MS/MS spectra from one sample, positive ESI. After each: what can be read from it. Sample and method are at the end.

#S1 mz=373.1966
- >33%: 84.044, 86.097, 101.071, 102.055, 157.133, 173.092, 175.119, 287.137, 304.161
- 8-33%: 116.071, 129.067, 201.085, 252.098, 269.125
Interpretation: Low-mass fragments fit 173.092 C7H13N2O3+, 157.133 C8H17N2O+, 116.071 C5H10NO2+, 102.055 C4H8NO2+, 101.071 C4H9N2O+, 84.044 C4H6NO+. Possible markers: 84.044 (glutamate or glutamine fragment). RT = 2.4 min

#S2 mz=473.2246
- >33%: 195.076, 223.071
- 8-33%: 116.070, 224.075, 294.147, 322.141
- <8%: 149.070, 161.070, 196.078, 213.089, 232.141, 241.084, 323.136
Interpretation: Formula candidates: C20H33N4O9+ (86% of fragment height). Low-mass fragments fit 116.070 C5H10NO2+. RT = 2.2 min

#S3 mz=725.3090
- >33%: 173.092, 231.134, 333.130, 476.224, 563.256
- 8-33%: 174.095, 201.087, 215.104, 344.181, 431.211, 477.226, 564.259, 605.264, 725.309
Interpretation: Ion formula probably C29H49N4O17+. Confidence 0.71. RT = 0.6 min.
Annotated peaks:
- 725.309 precursor
- 563.256 C23H39N4O12+ (loss of C6H10O5)
- 476.224 C20H34N3O10+
- 344.181 C15H26N3O6+
- 333.130 C13H21N2O8+
- 231.134 C10H19N2O4+
- 201.087 C8H13N2O4+
- 173.092 C7H13N2O3+

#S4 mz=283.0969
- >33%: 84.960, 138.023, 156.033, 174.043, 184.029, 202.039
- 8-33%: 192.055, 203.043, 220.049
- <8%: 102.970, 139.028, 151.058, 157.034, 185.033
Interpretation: Likely calcium adduct ion: CaC11H19N2O4+. Confidence 0.78. RT = 0.7 min

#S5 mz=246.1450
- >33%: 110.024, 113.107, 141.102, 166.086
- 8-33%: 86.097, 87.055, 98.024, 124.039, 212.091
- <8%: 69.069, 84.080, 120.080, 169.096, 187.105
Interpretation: Tentatively Asn-Leu, CC(C)CC(NC(=O)C(N)CC(N)=O)C(=O)O or a related isomer (C10H19N3O4, [M+H]+). Likely class: Carboxylic acids and derivatives. Confidence 0.64. RT = 0.8 min.
Annotated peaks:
- 166.086 C9H12NO2+ (loss of CH8N2O2)
- 141.102 C7H13N2O+ (loss of C3H7NO3)
- 124.039 C6H6NO2+ (loss of C4H14N2O2)
- 120.080 C8H10N+ (loss of C2H10N2O4)
- 113.107 C6H13N2+ (loss of C4H7NO4)
- 110.024 C5H4NO2+ (loss of C5H16N2O2)
- 98.024 C4H4NO2+ (loss of C6H16N2O2)
- 87.055 C3H7N2O+ (loss of C7H13NO3)
- 86.097 C5H12N+ (loss of C5H8N2O4)
- 84.080 C5H10N+ (loss of C5H10N2O4)
- 69.069 C5H9+ (loss of C5H11N3O4)
Possible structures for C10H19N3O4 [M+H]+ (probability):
- Asn-Leu, CC(C)CC(NC(=O)C(N)CC(N)=O)C(=O)O (0.64)
- Asparaginyl-Isoleucine, CCC(C)C(NC(=O)C(N)CC(N)=O)C(=O)O (0.04)
- other (0.32)

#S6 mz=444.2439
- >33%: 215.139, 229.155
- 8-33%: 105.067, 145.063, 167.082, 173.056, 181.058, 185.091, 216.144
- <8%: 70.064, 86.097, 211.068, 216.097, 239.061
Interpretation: Likely formula C19H33N5O7 ([M+H]+, ion C19H34N5O7+). This scan alone may not settle the call. Confidence 0.78. RT = 2.3 min.
Annotated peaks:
- 229.155 C11H21N2O3+
- 216.097 C8H14N3O4+
- 215.139 C10H19N2O3+
- 211.068 C4H11N4O6+
- 185.091 C8H13N2O3+
- 173.056 C6H9N2O4+
- 167.082 C8H11N2O2+
- 86.097 C5H12N+
- 70.064 C4H8N+
Possible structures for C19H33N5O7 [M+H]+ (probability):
- CC(C)C(NC(=O)CN)C(=O)NCC(=O)NC(C(=O)N1CC(O)CC1C(=O)O)C(C)C (in silico) (0.13)
- other (0.87)

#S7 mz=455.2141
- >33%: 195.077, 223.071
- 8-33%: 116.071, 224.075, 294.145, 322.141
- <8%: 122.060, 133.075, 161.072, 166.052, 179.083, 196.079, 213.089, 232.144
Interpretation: Ion formula probably C20H31N4O8+. The call may need more than this one scan. Confidence 0.65. RT = 2.5 min.
Annotated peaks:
- 294.145 C14H20N3O4+ (loss of C6H11NO4)
- 223.071 C10H11N2O4+
- 195.077 C9H11N2O3+
- 161.072 C9H9N2O+
- 116.071 C5H10NO2+

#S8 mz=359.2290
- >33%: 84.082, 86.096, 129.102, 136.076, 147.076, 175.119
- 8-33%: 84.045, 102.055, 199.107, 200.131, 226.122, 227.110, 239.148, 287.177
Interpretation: Ion formula probably C16H31N4O5+. Confidence 0.51. RT = 2.5 min.
Annotated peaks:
- 200.131 C13H16N2+•
- 199.107 C9H15N2O3+ (loss of C7H16N2O2)
- 175.119 C6H15N4O2+ (loss of C10H16O3)
- 147.076 C5H11N2O3+
- 136.076 C8H10NO+
- 129.102 C6H13N2O+
- 102.055 C4H8NO2+
- 86.096 C5H12N+
- 84.045 C4H6NO+

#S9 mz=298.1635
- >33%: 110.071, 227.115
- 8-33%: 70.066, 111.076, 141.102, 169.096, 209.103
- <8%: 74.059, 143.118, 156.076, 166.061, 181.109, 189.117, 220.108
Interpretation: Low-mass fragments fit 143.118 C7H15N2O+, 141.102 C7H13N2O+, 110.071 C5H8N3+. Possible markers: 110.071 (histidine immonium). RT = 2.4 min

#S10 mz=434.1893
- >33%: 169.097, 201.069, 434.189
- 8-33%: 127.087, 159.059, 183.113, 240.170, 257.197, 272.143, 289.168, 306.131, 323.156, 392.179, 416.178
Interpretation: Likely formula C17H31N5O4S2 ([M+H]+, ion C17H32N5O4S2+). This scan alone may not settle the call. Confidence 0.81. RT = 0.6 min.
Annotated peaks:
- 434.189 precursor
- 416.178 C17H30N5O3S2+ (loss of H2O)
- 392.179 C15H30N5O3S2+ (loss of C2H2O)
- 306.131 C12H24N3O2S2+ (loss of C5H8N2O2)
- 272.143 C12H22N3O2S+ (loss of C5H10N2O2S)
- 257.197 C12H25N4O2+ (loss of C5H7NO2S2)
- 240.170 C12H22N3O2+ (loss of C5H10N2O2S2)
- 183.113 C9H15N2O2+
- 169.097 C8H13N2O2+
- 159.059 C6H11N2OS+
- 127.087 C6H11N2O+

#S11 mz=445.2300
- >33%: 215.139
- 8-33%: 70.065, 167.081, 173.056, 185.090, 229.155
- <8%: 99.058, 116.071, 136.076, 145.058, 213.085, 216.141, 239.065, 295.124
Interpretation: Likely formula C19H32N4O8 ([M+H]+, ion C19H33N4O8+). Confidence 0.76. RT = 2.4 min.
Annotated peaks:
- 229.155 C11H21N2O3+
- 215.139 C10H19N2O3+
- 173.056 C6H9N2O4+
- 167.081 C8H11N2O2+
- 70.065 C4H8N+

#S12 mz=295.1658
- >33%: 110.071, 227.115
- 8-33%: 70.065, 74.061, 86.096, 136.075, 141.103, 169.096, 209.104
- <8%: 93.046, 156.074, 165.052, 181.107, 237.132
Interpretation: Ion formula probably C15H23N2O4+. This scan alone may not settle the call. RT = 2.4 min

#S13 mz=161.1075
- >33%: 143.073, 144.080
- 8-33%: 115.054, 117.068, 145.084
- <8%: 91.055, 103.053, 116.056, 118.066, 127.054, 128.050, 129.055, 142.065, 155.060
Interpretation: Likely Tryptamine, NCCc1c[nH]c2ccccc12 (C10H12N2, [M+H]+). Likely class: Indoles and derivatives. Confidence 0.83. RT = 1.8 min.
Annotated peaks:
- 144.080 C10H10N+ (loss of NH3)
- 143.073 C10H9N+•
- 115.054 C9H7+ (loss of CH6N2)
- 91.055 C7H7+ (loss of C3H6N2)
Possible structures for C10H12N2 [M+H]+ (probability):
- Tryptamine, NCCc1c[nH]c2ccccc12 (0.83)
- other (0.17)

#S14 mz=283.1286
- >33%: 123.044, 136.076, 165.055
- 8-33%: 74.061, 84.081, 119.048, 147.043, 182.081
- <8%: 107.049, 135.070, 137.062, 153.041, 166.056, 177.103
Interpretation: Tentatively Thr-Tyr, CC(O)C(N)C(=O)NC(Cc1ccc(O)cc1)C(=O)O or a related isomer (C13H18N2O5, [M+H]+). Likely class: Carboxylic acids and derivatives. Confidence 0.60. RT = 0.6 min.
Annotated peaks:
- 182.081 C9H12NO3+ (loss of C4H7NO2)
- 177.103 C10H13N2O+ (loss of C3H6O4)
- 165.055 C9H9O3+ (loss of C4H10N2O2)
- 147.043 C9H7O2+ (loss of C4H12N2O3)
- 136.076 C8H10NO+ (loss of C5H9NO4)
- 123.044 C7H7O2+ (loss of C6H12N2O3)
- 107.049 C7H7O+ (loss of C6H12N2O4)
- 84.081 C5H10N+ (loss of C8H9NO5)
- 74.061 C3H8NO+
Possible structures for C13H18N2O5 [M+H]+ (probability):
- Thr-Tyr, CC(O)C(N)C(=O)NC(Cc1ccc(O)cc1)C(=O)O (0.60)
- CC(OC(=O)C(N)Cc1ccc(O)cc1)C(N)C(=O)O (0.04)
- CC(N)C(O)C(=O)NC(Cc1ccc(O)cc1)C(=O)O (in silico) (0.03)
- other (0.33)

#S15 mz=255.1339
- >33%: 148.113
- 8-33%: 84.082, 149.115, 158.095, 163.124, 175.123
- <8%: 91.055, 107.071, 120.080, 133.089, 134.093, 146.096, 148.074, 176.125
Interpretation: Likely formula C12H18N2O4 ([M+H]+, ion C12H19N2O4+). Confidence 0.89. RT = 1.4 min.
Annotated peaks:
- 175.123 C11H15N2+ (loss of CH4O4)
- 163.124 C10H15N2+ (loss of C2H4O4)
- 148.113 C10H14N+ (loss of C2H5NO4)
- 146.096 C10H12N+ (loss of C2H7NO4)
- 120.080 C8H10N+ (loss of C4H9NO4)
- 107.071 C4H11O3+ (loss of C8H8N2O)
- 91.055 C7H7+ (loss of C5H12N2O4)
Possible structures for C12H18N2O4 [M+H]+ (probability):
- pyrraline, NC(CCCCn1c(C=O)ccc1CO)C(=O)O (0.30)
- other (0.70)

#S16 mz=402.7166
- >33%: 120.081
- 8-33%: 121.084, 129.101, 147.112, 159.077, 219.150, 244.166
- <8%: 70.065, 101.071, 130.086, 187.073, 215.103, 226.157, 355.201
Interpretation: Low-mass fragments fit 159.077 C6H11N2O3+, 130.086 C6H12NO2+, 120.081 C8H10N+, 101.071 C4H9N2O+, 70.065 C4H8N+. Possible markers: 120.081 (phenylalanine immonium). RT = 2.6 min

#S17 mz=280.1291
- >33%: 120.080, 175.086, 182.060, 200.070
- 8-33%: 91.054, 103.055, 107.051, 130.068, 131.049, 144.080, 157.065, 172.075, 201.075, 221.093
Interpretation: [M+H]+ of C13H17N3O4; probably asparaginyl-phenylalanine, NC(=O)CC(N)C(=O)NC(Cc1ccccc1)C(=O)O or a near isomer. Confidence 0.79. RT = 1.2 min.
Annotated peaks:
- 221.093 C11H13N2O3+ (loss of C2H5NO)
- 200.070 C12H10NO2+ (loss of CH8N2O2)
- 182.060 C12H8NO+ (loss of CH10N2O3)
- 175.086 C10H11N2O+ (loss of C3H7NO3)
- 172.075 C11H10NO+ (loss of C2H8N2O3)
- 157.065 C11H9O+ (loss of C2H9N3O3)
- 144.080 C10H10N+ (loss of C3H8N2O4)
- 131.049 C9H7O+ (loss of C4H11N3O3)
- 120.080 C8H10N+ (loss of C5H8N2O4)
- 103.055 C8H7+ (loss of C5H11N3O4)
- 91.054 C7H7+ (loss of C6H11N3O4)
Possible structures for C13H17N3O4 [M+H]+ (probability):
- asparaginyl-phenylalanine, NC(=O)CC(N)C(=O)NC(Cc1ccccc1)C(=O)O (0.79)
- other (0.21)

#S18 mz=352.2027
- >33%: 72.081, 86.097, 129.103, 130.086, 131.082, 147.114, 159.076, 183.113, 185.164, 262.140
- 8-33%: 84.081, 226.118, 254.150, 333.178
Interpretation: Low-mass fragments fit 159.076 C6H11N2O3+, 131.082 C5H11N2O2+, 130.086 C6H12NO2+, 129.103 C6H13N2O+, 84.081 C5H10N+, 72.081 C4H10N+. Possible markers: 84.081 (lysine or pipecolate immonium). RT = 1.9 min

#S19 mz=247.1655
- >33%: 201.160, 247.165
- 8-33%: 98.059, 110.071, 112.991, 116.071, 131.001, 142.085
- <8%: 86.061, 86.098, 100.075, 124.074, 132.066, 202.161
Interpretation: Ion formula probably C11H23N2O4+. Another ion of the same compound would help confirm this. RT = 0.6 min

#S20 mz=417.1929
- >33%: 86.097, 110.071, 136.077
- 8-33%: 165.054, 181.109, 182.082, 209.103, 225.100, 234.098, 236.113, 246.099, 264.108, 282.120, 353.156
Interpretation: Low-mass fragments fit 110.071 C5H8N3+, 86.097 C5H12N+. Possible markers: 110.071 (histidine immonium), 86.097 (leucine or isoleucine immonium). RT = 2.6 min

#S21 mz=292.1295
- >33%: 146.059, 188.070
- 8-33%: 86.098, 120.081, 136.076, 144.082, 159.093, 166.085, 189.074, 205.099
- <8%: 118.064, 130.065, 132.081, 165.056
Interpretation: Low-mass fragments fit 136.076 C8H10NO+, 132.081 C9H10N+, 130.065 C9H8N+, 120.081 C8H10N+. Possible markers: 120.081 (phenylalanine immonium). RT = 2.3 min

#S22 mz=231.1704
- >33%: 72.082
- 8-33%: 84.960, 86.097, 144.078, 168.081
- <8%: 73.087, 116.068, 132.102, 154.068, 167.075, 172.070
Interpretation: Likely formula C11H22N2O3 ([M+H]+, ion C11H23N2O3+). Confidence 0.79. RT = 2.0 min.
Annotated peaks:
- 132.102 C6H14NO2+ (loss of C5H9NO)
- 86.097 C5H12N+ (loss of C6H11NO3)
- 72.082 C4H10N+ (loss of C7H13NO3)
Possible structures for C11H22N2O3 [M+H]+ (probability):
- Valylleucine, CC(C)CC(NC(=O)C(N)C(C)C)C(=O)O (0.22)
- other (0.78)

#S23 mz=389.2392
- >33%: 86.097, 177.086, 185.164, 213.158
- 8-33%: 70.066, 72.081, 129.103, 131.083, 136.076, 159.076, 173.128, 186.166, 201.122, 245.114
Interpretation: Likely formula C17H32N4O6 ([M+H]+, ion C17H33N4O6+). Likely class: Polypeptides. This scan alone may not settle the call. Confidence 0.88. RT = 2.5 min.
Annotated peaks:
- 245.114 C10H17N2O5+ (loss of C7H16N2O)
- 185.164 C10H21N2O+
- 173.128 C8H17N2O2+
- 159.076 C6H11N2O3+
- 136.076 C8H10NO+
- 129.103 C6H13N2O+
- 86.097 C5H12N+
- 72.081 C4H10N+
- 70.066 C4H8N+

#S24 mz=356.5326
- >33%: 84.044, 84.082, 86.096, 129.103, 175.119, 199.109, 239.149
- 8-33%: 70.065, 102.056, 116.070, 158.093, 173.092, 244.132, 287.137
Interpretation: Low-mass fragments fit 129.103 C6H13N2O+, 86.096 C5H12N+, 84.044 C4H6NO+, 70.065 C4H8N+. Possible markers: 86.096 (leucine or isoleucine immonium), 84.044 (glutamate or glutamine fragment), 70.065 (proline immonium). RT = 2.5 min

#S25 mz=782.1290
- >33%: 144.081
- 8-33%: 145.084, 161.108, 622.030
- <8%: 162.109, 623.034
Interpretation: Low-mass fragments fit 161.108 C10H13N2+, 144.081 C10H10N+. RT = 1.8 min

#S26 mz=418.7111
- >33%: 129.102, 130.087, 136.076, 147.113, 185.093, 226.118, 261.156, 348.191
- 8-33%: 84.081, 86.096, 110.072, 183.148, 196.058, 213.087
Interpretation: Low-mass fragments fit 147.113 C6H15N2O2+, 136.076 C8H10NO+, 129.102 C6H13N2O+, 84.081 C5H10N+. Possible markers: 136.076 (tyrosine immonium), 84.081 (lysine or pipecolate immonium). RT = 2.6 min

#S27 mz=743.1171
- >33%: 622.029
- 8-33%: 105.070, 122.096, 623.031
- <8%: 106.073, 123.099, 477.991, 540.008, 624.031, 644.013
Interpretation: Low-mass fragments fit 122.096 C8H12N+, 105.070 C8H9+. RT = 0.9 min

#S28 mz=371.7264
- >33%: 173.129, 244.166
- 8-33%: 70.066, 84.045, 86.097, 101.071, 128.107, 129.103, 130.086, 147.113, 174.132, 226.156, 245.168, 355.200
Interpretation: Low-mass fragments fit 147.113 C6H15N2O2+, 130.086 C6H12NO2+, 129.103 C6H13N2O+, 128.107 C7H14NO+, 101.071 C4H9N2O+, 86.097 C5H12N+. RT = 2.6 min

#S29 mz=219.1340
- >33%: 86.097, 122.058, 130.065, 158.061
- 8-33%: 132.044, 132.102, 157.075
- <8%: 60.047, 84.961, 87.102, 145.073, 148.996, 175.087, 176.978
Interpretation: Tentatively Serylleucine, CC(C)CC(NC(=O)C(N)CO)C(=O)O or a related isomer (C9H18N2O4, [M+H]+). Likely class: Carboxylic acids and derivatives. Confidence 0.54. RT = 0.8 min.
Annotated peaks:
- 132.102 C6H14NO2+ (loss of C3H5NO2)
- 130.065 C9H8N+ (loss of H11NO4)
- 86.097 C5H12N+ (loss of C4H7NO4)
Possible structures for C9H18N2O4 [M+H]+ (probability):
- Serylleucine, CC(C)CC(NC(=O)C(N)CO)C(=O)O (0.16)
- Ser-Ile, CCC(C)C(NC(=O)C(N)CO)C(=O)O (0.04)
- other (0.80)

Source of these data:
Sample origin: Acinonyx jubatus
MS platform: maXis
Sample metadata: material: feces; treatment: beef-only diet; method: C18 UHPLC, maXis Q-TOF, positive mode; extract: 50% methanol
Title: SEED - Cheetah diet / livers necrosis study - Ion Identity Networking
